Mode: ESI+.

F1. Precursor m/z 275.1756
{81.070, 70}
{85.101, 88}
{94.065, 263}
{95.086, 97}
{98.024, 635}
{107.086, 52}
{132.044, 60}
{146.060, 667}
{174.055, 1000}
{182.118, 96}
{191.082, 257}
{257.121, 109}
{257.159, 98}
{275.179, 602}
Candidate ion formulas, none certain: C16H23N2O2+, score 0.59. Top candidate: [M+H]+ of C16H22N2O2. Under C16H23N2O2+: fragment formulas: 191.082 C10H11N2O2+, 182.118 C10H16NO2+, 174.055 C10H8NO2+, 146.060 C9H8NO+, 132.044 C8H6NO+, 107.086 C8H11+, 98.024 C4H4NO2+, 95.086 C7H11+, 94.065 C6H8N+, 85.101 C6H13+, 81.070 C6H9+. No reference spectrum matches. Retention time: 8.8 min.

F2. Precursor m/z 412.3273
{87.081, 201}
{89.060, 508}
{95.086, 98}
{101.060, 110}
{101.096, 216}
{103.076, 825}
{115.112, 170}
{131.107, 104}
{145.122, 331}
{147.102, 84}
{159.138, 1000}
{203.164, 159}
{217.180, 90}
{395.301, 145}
C20H46NO7+; most likely C20H42O7 as [M+NH4]+. No structure assigned. Likely class: Organooxygen compounds. Estimated probability 0.86. Retention time: 8.8 min.
Annotated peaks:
87.081 = C5H11O+
89.060 = C4H9O2+
95.086 = C7H11+
101.060 = C5H9O2+
101.096 = C6H13O+
103.076 = C5H11O2+
115.112 = C7H15O+
131.107 = C7H15O2+
145.122 = C8H17O2+
147.102 = C7H15O3+
159.138 = C9H19O2+
203.164 = C11H23O3+
217.180 = C12H25O3+
395.301 = C20H43O7+

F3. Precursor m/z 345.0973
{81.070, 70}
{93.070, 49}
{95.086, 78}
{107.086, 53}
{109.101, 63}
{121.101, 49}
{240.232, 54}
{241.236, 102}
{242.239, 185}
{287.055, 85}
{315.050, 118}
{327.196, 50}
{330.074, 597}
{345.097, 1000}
[M+H]+ of C18H16O7; probably Pachypodol, COc1cc(O)c2c(=O)c(OC)c(-c3ccc(O)c(OC)c3)oc2c1 or a near isomer. Estimated probability 0.80. Retention time: 8.8 min.
Annotated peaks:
81.070 = C6H9+
93.070 = C7H9+
95.086 = C7H11+
107.086 = C8H11+
287.055 = C15H11O6+
315.050 = C16H11O7+
330.074 = C17H14O7+•
345.097 = C18H17O7+ (precursor)
Candidates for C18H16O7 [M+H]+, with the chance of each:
Pachypodol, COc1cc(O)c2c(=O)c(OC)c(-c3ccc(O)c(OC)c3)oc2c1 (0.44)
Ayanin, COc1cc(O)c2c(=O)c(OC)c(-c3ccc(OC)c(O)c3)oc2c1 (0.07)
8-Hydroxy Kaempferol-3,8,4'-O-methylether, COc1ccc(-c2oc3c(OC)c(O)cc(O)c3c(=O)c2OC)cc1 (0.05)
none of these (0.44)

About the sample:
Source given for the study: environmental samples
Acquired on: Q Exactive
Run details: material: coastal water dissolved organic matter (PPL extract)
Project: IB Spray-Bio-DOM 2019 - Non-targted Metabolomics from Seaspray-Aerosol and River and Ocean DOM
